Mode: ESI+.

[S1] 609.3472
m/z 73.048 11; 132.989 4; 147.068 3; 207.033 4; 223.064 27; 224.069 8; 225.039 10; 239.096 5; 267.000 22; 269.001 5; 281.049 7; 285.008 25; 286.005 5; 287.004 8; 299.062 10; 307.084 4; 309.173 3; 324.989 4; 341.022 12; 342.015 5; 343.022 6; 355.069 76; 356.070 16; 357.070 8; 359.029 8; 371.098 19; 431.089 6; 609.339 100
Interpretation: Likely siloxane background ion. Elutes at 9.0 min.

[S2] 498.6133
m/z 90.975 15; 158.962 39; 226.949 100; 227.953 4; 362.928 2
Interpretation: Likely inorganic or metal-containing ion. Elutes at 12.1 min.

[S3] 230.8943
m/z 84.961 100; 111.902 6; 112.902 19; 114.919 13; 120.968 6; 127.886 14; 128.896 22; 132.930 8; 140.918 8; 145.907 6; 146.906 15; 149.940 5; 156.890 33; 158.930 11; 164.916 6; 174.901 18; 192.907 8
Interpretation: Likely inorganic or metal-containing ion. Elutes at 12.3 min.

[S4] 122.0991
m/z 64.926 5; 65.041 3; 66.034 4; 66.045 6; 69.046 4; 77.038 31 = C6H5+; 78.040 4; 79.054 47 = C6H7+; 80.051 8 = C5H6N+; 81.033 2; 81.069 5 = C6H9+; 89.038 4; 91.055 3; 92.050 13 = C6H6N+; 93.067 3; 94.065 10 = C6H8N+; 95.066 3; 104.047 3; 105.045 9; 106.064 100 = C7H8N+; 107.071 48; 108.073 5; 120.079 48
Interpretation: Likely formula C8H11N ([M+H]+, ion C8H12N+). Elutes at 12.1 min.
Ranked candidates for C8H11N [M+H]+: 2,4,6-Trimethylpyridine, Cc1cc(C)nc(C)c1 (0.25); 2,4-Dimethylaniline, Cc1ccc(N)c(C)c1 (0.07); N,N-Dimethylaniline, CN(C)c1ccccc1 (0.04); none of these (0.64)

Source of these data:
Mass spectrometer: maXis
This injection: run type: blank
Project: IBD 200 Human Fecal and Serum Samples 020520
